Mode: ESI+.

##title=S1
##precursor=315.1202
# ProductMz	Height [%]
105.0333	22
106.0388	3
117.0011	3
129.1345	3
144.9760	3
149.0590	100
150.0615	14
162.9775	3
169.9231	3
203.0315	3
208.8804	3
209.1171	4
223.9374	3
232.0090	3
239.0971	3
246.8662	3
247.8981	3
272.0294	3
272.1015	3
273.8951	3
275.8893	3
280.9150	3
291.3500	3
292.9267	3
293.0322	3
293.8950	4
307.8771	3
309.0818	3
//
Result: Tentatively Diethylene glycol dibenzoate, O=C(OCCOCCOC(=O)c1ccccc1)c1ccccc1 (C18H18O5, [M+H]+). A better scan would help confirm this. (p = 0.53). Observed at 10.0 min.
Candidates for C18H18O5 [M+H]+, with the chance of each: Diethylene glycol dibenzoate, O=C(OCCOCCOC(=O)c1ccccc1)c1ccccc1 53% | none of these 47%

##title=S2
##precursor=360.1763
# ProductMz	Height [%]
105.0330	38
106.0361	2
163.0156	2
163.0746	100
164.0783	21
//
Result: [M+NH4]+ of C20H22O5; probably Di(propylene glycol) dibenzoate, CC(COCC(C)OC(=O)c1ccccc1)OC(=O)c1ccccc1 or a near isomer. Class: Benzene and substituted derivatives. (p = 0.82). Observed at 8.6 min.
Candidates for C20H22O5 [M+NH4]+, with the chance of each: Di(propylene glycol) dibenzoate, CC(COCC(C)OC(=O)c1ccccc1)OC(=O)c1ccccc1 34% | 2-(2-benzoyloxypropoxy)propyl benzoate, CC(COC(=O)c1ccccc1)OCC(C)OC(=O)c1ccccc1 14% | 2-(1-benzoyloxypropan-2-yloxy)propyl benzoate, CC(COC(=O)c1ccccc1)OC(C)COC(=O)c1ccccc1 6% | 3-(3-benzoyloxypropoxy)propyl benzoate, O=C(OCCCOCCCOC(=O)c1ccccc1)c1ccccc1 4% | none of these 42%

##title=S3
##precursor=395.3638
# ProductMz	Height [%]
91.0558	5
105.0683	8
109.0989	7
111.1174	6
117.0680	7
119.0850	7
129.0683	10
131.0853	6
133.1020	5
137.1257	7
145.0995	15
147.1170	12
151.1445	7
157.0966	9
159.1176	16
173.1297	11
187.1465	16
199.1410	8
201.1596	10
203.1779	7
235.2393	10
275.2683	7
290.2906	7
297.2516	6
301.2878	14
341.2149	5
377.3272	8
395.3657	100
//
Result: Best ion formula, uncertain: C29H47+. A better scan would help confirm this. (p = 0.73). Observed at 8.4 min.

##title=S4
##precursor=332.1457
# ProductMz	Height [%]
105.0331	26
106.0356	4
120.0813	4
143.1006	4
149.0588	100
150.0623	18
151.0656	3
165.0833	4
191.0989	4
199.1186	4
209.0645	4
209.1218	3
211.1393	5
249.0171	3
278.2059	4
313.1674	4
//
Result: Tentatively Diethylene glycol dibenzoate, O=C(OCCOCCOC(=O)c1ccccc1)c1ccccc1 (C18H18O5, [M+NH4]+). A better scan would help confirm this. (p = 0.62). Observed at 8.8 min.
Candidates for C18H18O5 [M+NH4]+, with the chance of each: Diethylene glycol dibenzoate, O=C(OCCOCCOC(=O)c1ccccc1)c1ccccc1 62% | none of these 38%

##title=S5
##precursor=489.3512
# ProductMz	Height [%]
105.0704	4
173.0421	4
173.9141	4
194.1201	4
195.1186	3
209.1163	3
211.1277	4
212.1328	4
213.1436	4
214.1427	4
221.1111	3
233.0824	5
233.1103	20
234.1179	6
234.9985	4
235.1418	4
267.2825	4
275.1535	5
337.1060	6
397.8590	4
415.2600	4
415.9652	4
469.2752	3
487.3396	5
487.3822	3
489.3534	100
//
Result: Best ion formula, uncertain: C28H50NaO5+. Another ion of the same compound would help confirm this. Observed at 8.4 min.

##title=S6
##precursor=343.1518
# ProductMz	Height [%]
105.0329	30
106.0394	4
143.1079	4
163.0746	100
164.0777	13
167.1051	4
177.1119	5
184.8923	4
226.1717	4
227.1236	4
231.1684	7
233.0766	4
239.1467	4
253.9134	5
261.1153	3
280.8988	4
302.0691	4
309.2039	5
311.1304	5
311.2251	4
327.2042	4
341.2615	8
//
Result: [M+H]+ of C20H22O5; probably Di(propylene glycol) dibenzoate, CC(COCC(C)OC(=O)c1ccccc1)OC(=O)c1ccccc1 or a near isomer. Class: Benzene and substituted derivatives. (p = 0.81). Observed at 9.6 min.
Candidates for C20H22O5 [M+H]+, with the chance of each: Di(propylene glycol) dibenzoate, CC(COCC(C)OC(=O)c1ccccc1)OC(=O)c1ccccc1 30% | 2-(2-benzoyloxypropoxy)propyl benzoate, CC(COC(=O)c1ccccc1)OCC(C)OC(=O)c1ccccc1 11% | 3-(3-benzoyloxypropoxy)propyl benzoate, O=C(OCCCOCCCOC(=O)c1ccccc1)c1ccccc1 10% | 2-(1-benzoyloxypropan-2-yloxy)propyl benzoate, CC(COC(=O)c1ccccc1)OC(C)COC(=O)c1ccccc1 9% | none of these 40%

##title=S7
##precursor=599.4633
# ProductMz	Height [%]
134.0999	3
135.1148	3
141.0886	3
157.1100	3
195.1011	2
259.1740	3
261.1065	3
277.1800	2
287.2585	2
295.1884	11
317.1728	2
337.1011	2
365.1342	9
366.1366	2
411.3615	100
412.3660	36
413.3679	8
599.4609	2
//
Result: Best ion formula, uncertain: C38H63O5+. A better scan would help confirm this. (p = 0.65). Observed at 9.4 min.

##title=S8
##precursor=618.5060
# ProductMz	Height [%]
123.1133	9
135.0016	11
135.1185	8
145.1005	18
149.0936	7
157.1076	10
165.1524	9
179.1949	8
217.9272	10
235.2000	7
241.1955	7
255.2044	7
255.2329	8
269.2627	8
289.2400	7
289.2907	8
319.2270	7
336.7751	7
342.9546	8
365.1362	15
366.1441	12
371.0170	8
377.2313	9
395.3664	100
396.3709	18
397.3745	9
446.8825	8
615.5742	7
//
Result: Best ion formula, uncertain: C38H68NO5+. A better scan would help confirm this. (p = 0.81). Observed at 9.5 min.

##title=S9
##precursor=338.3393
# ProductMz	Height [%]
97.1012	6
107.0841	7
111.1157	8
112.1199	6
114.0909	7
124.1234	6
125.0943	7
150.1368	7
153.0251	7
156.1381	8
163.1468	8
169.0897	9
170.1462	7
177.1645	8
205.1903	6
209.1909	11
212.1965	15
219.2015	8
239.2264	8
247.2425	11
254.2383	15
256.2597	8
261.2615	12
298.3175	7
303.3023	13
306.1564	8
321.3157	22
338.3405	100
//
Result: Losses from the precursor: H2O + NH3 to 303.3023. Peaks explained: 321.3157 C22H41O+, 303.3023 C22H39+, 209.1909 C14H25O+. A weak lead: FA 22:1 amide, C22H43NO, [M+H]+. Observed at 8.4 min.

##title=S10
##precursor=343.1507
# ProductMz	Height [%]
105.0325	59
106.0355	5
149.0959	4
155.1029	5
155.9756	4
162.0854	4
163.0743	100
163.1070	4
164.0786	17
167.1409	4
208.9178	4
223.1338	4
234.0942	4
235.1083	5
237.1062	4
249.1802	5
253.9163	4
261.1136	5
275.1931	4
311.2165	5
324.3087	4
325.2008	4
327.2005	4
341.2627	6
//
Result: Likely Di(propylene glycol) dibenzoate, CC(COCC(C)OC(=O)c1ccccc1)OC(=O)c1ccccc1 (C20H22O5, [M+H]+). A better scan would help confirm this. (p = 0.71). Observed at 9.0 min.
Candidates for C20H22O5 [M+H]+, with the chance of each: Di(propylene glycol) dibenzoate, CC(COCC(C)OC(=O)c1ccccc1)OC(=O)c1ccccc1 71% | none of these 29%

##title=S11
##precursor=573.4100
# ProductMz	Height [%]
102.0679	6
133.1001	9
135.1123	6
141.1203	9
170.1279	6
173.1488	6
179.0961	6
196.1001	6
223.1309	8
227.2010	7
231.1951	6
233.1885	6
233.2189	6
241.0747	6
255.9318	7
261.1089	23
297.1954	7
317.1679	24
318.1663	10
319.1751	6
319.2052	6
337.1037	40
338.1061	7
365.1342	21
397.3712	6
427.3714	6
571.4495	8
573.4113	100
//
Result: The ion is C33H58NaO6+. Another ion of the same compound would help confirm this. Observed at 8.8 min.

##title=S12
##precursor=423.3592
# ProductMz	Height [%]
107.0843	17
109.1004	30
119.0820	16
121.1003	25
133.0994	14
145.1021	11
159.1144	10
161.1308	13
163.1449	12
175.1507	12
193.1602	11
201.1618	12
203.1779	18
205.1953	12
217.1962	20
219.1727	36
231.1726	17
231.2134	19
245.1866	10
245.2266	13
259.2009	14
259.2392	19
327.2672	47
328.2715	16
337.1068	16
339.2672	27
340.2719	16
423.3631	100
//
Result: Best ion formula, uncertain: C30H47O+. A better scan would help confirm this. (p = 0.76). Observed at 8.5 min.

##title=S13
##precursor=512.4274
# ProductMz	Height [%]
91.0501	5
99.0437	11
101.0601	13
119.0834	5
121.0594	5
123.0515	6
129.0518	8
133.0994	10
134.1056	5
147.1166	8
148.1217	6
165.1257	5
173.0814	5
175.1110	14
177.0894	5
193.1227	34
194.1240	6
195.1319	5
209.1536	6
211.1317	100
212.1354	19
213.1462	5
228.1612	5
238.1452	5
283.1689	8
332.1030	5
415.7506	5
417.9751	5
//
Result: Best ion formula, uncertain: C30H58NO5+. (p = 0.55). Observed at 9.0 min.

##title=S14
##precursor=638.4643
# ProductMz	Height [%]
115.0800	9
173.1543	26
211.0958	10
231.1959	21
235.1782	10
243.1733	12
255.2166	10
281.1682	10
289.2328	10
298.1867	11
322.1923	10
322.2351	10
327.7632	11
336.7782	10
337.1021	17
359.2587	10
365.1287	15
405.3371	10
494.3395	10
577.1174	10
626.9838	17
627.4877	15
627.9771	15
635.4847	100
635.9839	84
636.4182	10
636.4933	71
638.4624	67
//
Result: Best ion formula, uncertain: C34H65NNaO8+. Another ion of the same compound would help confirm this. Some main peaks are unassigned, so the spectrum may be mixed. Observed at 9.1 min.

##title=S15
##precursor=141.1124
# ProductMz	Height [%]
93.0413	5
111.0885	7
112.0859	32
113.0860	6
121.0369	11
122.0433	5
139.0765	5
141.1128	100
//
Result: Tentatively Methenamine, C1N2CN3CN1CN(C2)C3 (C6H12N4, [M+H]+). Observed at 9.2 min.

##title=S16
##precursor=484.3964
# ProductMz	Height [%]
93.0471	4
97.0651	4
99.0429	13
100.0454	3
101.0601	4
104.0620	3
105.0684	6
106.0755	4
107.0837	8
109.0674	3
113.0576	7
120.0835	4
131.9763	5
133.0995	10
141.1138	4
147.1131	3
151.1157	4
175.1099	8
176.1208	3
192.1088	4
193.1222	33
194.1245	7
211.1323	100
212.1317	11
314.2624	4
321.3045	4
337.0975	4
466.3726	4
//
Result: Best ion formula, uncertain: C28H54NO5+. (p = 0.69). Observed at 8.4 min.

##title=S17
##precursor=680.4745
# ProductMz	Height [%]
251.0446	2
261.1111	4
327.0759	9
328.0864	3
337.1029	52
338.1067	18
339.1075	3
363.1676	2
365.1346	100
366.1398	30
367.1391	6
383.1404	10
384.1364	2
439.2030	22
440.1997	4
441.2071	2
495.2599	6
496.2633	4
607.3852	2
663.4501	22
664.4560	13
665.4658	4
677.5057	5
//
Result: Losses from the precursor: NH3 to 663.4501. Best ion formula, uncertain: C42H67NO4P+. A better scan would help confirm this. Observed at 8.9 min.

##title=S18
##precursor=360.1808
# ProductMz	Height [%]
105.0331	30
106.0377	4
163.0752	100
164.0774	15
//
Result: [M+NH4]+ of C20H22O5; probably Di(propylene glycol) dibenzoate, CC(COCC(C)OC(=O)c1ccccc1)OC(=O)c1ccccc1 or a near isomer. Class: Benzene and substituted derivatives. (p = 0.83). Observed at 9.8 min.
Candidates for C20H22O5 [M+NH4]+, with the chance of each: Di(propylene glycol) dibenzoate, CC(COCC(C)OC(=O)c1ccccc1)OC(=O)c1ccccc1 34% | 2-(2-benzoyloxypropoxy)propyl benzoate, CC(COC(=O)c1ccccc1)OCC(C)OC(=O)c1ccccc1 14% | 2-(1-benzoyloxypropan-2-yloxy)propyl benzoate, CC(COC(=O)c1ccccc1)OC(C)COC(=O)c1ccccc1 6% | 3-(3-benzoyloxypropoxy)propyl benzoate, O=C(OCCCOCCCOC(=O)c1ccccc1)c1ccccc1 4% | none of these 42%

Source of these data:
Source: Homo sapiens
Instrument: maXis
Preparation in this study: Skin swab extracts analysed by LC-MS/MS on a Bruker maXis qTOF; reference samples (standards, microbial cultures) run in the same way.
Material: skin swab
Project: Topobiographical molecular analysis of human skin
